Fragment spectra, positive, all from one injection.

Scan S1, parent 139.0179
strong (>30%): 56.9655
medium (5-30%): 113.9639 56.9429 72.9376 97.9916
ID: Likely inorganic or metal-containing ion. (p = 0.80). RT = 12.2 min

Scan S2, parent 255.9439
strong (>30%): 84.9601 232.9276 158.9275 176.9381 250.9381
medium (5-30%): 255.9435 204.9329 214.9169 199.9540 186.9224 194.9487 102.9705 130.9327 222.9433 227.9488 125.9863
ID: Likely inorganic or metal-containing ion. (p = 0.80). RT = 12.2 min

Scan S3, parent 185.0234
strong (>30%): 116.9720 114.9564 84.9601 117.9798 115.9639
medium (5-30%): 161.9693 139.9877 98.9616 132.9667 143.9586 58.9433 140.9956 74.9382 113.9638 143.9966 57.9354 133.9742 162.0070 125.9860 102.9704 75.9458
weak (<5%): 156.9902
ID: Likely inorganic or metal-containing ion. (p = 0.80). RT = 12.2 min

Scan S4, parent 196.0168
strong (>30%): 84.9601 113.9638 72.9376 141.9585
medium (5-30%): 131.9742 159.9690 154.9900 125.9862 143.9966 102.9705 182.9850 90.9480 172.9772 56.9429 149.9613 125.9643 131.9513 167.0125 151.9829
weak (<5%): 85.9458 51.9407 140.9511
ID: Likely inorganic or metal-containing ion. (p = 0.80). RT = 12.2 min

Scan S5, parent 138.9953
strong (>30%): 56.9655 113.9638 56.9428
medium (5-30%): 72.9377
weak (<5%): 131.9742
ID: Likely inorganic or metal-containing ion. (p = 0.80). RT = 12.2 min

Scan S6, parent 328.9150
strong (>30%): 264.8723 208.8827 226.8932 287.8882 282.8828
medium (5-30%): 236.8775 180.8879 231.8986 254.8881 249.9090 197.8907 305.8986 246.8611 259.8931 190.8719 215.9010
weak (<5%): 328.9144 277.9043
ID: Likely inorganic or metal-containing ion. (p = 0.80). RT = 12.2 min

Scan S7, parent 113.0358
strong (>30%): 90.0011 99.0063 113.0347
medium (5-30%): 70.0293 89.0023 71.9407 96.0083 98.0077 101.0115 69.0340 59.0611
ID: Likely formula C4H4N2O2 ([M+H]+, ion C4H5N2O2+). Much of the strong signal is not assigned to this ion. RT = 12.2 min

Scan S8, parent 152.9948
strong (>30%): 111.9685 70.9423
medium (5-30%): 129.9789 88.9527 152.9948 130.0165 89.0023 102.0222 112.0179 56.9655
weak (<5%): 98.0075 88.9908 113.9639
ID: Likely inorganic or metal-containing ion. (p = 0.80). RT = 12.2 min

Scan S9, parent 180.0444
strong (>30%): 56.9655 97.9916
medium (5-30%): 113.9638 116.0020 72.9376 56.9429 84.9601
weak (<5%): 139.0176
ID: Reads as calcium adduct ion (CaC6H10N3O+). (p = 0.77). RT = 12.2 min

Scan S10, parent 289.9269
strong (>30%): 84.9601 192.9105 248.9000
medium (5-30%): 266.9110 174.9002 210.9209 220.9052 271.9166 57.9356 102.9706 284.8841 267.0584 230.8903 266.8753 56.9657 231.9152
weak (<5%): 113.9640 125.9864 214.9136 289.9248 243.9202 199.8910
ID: Likely inorganic or metal-containing ion. (p = 0.80). RT = 12.2 min

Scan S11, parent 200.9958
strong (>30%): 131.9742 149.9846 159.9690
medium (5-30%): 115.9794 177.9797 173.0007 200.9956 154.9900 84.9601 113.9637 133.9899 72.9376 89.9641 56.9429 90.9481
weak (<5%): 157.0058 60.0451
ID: Likely inorganic or metal-containing ion. (p = 0.80). RT = 12.2 min

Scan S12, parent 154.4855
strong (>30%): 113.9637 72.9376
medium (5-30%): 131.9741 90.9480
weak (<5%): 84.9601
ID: Likely inorganic or metal-containing ion. (p = 0.80). RT = 12.2 min

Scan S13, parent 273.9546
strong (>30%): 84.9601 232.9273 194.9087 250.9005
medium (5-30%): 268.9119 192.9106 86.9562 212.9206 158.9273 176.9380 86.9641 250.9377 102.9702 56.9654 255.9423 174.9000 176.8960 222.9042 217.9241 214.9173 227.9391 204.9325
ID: Likely inorganic or metal-containing ion. (p = 0.80). RT = 12.2 min

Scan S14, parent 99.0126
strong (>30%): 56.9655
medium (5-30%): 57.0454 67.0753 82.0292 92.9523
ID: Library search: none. Formula: undetermined. Losses from the precursor: C3H6 to 56.9655. RT = 12.3 min

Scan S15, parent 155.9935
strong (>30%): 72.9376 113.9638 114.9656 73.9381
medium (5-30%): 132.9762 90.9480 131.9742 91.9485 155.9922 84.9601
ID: Likely inorganic or metal-containing ion. (p = 0.80). RT = 12.3 min

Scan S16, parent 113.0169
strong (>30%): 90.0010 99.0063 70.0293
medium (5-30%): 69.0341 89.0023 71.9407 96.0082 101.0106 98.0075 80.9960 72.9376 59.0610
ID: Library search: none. Formula: undetermined. RT = 12.3 min

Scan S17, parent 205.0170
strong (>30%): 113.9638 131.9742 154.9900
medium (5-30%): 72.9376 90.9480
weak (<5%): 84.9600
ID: Likely inorganic or metal-containing ion. (p = 0.80). RT = 12.3 min

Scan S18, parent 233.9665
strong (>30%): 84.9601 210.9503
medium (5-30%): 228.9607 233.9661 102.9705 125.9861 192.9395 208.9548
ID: Likely inorganic or metal-containing ion. (p = 0.80). RT = 12.3 min

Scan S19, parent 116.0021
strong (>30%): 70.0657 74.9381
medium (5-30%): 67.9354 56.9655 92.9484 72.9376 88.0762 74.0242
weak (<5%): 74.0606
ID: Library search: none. Formula: undetermined. RT = 12.3 min

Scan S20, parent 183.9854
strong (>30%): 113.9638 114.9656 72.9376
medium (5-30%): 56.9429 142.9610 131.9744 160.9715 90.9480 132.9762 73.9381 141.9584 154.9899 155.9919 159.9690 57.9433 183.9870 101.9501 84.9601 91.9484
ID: Likely inorganic or metal-containing ion. (p = 0.80). RT = 12.3 min

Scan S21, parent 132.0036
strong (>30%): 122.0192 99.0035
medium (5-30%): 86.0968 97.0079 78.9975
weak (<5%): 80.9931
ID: Reads as magnesium adduct ion (MgC4H5O2Na+). (p = 0.94). RT = 12.3 min

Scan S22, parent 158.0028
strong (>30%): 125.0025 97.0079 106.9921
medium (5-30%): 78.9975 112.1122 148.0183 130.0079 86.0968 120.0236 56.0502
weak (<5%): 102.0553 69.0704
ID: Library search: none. Formula: undetermined. Losses from the precursor: CO to 130.0079. RT = 12.3 min

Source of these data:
MS platform: Q Exactive Plus
Setting: city: Newalla
Method: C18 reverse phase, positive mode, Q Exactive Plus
Material: backyard soil
Extract: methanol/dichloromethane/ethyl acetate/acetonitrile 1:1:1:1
State: OK
Project: Universtiy of Oklahoma USA soils 2019
MassIVE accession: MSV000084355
